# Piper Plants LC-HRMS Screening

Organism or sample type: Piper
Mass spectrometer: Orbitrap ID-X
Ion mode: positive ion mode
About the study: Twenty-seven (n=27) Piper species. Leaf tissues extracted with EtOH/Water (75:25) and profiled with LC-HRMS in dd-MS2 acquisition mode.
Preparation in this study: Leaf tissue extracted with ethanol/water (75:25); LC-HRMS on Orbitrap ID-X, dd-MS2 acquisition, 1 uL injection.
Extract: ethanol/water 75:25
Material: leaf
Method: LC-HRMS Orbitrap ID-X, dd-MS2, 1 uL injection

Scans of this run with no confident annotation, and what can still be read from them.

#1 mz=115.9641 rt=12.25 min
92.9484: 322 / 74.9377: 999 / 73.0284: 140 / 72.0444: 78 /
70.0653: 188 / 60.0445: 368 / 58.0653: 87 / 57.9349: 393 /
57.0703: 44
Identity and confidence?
Probably not a sample metabolite as such: nickel adduct ion, NiC2H4NO+.

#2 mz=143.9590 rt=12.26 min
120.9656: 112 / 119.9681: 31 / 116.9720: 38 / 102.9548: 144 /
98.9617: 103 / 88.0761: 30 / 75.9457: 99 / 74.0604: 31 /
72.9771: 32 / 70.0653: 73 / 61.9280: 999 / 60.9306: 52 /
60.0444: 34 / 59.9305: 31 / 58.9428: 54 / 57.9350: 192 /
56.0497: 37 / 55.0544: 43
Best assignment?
Reads as inorganic or metal-containing ion.

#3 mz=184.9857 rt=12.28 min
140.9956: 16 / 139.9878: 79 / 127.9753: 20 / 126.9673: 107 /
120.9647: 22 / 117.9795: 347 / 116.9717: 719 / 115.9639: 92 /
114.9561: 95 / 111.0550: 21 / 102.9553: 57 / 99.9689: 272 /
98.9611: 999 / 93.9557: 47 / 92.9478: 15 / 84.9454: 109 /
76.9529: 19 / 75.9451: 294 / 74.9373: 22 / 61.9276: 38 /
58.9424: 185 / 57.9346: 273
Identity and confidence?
Reads as inorganic or metal-containing ion.

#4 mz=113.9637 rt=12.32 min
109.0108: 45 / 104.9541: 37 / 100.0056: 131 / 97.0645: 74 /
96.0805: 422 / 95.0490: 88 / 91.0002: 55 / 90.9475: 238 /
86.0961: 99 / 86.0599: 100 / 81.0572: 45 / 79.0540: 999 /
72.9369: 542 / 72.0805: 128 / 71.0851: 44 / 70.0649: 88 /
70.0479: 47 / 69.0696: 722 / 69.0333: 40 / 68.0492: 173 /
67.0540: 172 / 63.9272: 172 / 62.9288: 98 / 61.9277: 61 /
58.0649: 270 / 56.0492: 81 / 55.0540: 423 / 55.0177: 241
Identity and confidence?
Unassigned.

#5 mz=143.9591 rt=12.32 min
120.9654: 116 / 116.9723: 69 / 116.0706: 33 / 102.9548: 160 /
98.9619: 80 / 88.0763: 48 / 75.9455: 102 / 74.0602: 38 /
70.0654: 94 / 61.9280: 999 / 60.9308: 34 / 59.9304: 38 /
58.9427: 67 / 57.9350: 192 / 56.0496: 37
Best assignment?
Reads as inorganic or metal-containing ion.

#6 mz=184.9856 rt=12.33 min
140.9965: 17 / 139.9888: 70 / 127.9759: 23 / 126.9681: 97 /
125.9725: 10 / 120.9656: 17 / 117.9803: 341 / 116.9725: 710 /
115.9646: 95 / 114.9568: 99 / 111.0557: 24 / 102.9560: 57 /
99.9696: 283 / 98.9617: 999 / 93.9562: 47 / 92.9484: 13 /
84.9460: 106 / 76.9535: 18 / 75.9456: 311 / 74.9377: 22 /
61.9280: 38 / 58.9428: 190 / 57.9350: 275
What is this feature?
Reads as inorganic or metal-containing ion.

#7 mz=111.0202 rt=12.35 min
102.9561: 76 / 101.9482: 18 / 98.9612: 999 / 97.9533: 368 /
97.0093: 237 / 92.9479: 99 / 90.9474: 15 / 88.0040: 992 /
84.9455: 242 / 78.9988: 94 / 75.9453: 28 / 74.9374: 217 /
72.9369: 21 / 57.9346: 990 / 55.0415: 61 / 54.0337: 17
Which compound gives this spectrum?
Reads as inorganic or metal-containing ion.

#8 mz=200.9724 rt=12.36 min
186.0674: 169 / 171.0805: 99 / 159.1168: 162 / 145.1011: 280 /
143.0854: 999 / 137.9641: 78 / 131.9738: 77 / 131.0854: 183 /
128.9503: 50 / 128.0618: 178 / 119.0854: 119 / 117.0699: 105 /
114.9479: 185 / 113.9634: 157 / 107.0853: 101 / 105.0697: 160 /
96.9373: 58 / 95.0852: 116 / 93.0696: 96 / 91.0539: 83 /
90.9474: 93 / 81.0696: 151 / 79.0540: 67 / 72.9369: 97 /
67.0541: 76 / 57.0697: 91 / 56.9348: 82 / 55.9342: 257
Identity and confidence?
Not annotated.
